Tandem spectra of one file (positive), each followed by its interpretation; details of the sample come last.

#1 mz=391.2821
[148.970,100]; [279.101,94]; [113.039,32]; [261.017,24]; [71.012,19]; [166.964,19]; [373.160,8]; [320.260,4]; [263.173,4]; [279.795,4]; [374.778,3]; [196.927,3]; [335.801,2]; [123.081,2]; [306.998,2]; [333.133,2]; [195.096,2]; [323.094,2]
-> Tentative composition C24H39O4+. A better scan would help confirm this. Some main peaks are unassigned, so the spectrum may be mixed. Elutes at 8 s.

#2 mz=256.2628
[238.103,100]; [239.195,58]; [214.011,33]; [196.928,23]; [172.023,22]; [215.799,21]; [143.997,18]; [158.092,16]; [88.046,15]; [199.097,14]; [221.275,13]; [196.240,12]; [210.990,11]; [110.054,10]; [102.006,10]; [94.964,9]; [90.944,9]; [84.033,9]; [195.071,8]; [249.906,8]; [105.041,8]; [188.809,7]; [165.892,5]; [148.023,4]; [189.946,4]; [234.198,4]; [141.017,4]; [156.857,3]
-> Tentative composition C16H34NO+. Some main peaks are unassigned, so the spectrum may be mixed. Elutes at 13 s.

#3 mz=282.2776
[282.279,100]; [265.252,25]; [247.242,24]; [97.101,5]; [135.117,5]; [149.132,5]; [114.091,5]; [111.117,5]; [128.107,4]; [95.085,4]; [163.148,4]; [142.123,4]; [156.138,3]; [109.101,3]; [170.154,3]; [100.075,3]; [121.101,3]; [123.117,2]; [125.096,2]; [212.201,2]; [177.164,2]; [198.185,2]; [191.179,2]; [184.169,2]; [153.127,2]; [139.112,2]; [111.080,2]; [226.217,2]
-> A weak lead: FA 18:1 amide, C18H35NO, [M+H]+. Elutes at 1 s.
Assigned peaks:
- 282.279: C18H36NO+ (precursor)
- 265.252: C18H33O+ loss of NH3
- 247.242: C18H31+ loss of H2O + NH3
- 226.217: C14H28NO+ loss of C4H8
- 212.201: C13H26NO+ loss of C5H10
- 198.185: C12H24NO+ loss of C6H12
- 184.169: C11H22NO+ loss of C7H14
- 170.154: C10H20NO+ loss of C8H16
- 156.138: C9H18NO+ loss of C9H18
- 153.127: C10H17O+ loss of C8H19N
- 149.132: C11H17+ loss of C7H19NO
- 142.123: C8H16NO+ loss of C10H20
- 139.112: C9H15O+ loss of C9H21N
- 135.117: C10H15+ loss of C8H21NO
- 128.107: C7H14NO+ loss of C11H22
- 125.096: C8H13O+ loss of C10H23N
- 123.117: C9H15+ loss of C9H21NO
- 121.101: C9H13+ loss of C9H23NO
- 114.091: C6H12NO+ loss of C12H24
- 111.117: C8H15+ loss of C10H21NO
- 111.080: C7H11O+ loss of C11H25N
- 109.101: C8H13+ loss of C10H23NO
- 100.075: C5H10NO+ loss of C13H26
- 97.101: C7H13+ loss of C11H23NO
- 95.085: C7H11+ loss of C11H25NO

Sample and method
Species: Homo sapiens
MS platform: LTQ Orbitrap Velos
Study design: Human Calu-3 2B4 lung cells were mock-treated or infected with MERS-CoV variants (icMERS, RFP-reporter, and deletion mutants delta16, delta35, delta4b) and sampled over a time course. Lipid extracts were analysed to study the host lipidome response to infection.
Time: 12 hours
Method: lipidomics, positive mode
Material: Calu-3 2B4 cells
Treatment: MERS-CoV delta4b mutant infection
Project: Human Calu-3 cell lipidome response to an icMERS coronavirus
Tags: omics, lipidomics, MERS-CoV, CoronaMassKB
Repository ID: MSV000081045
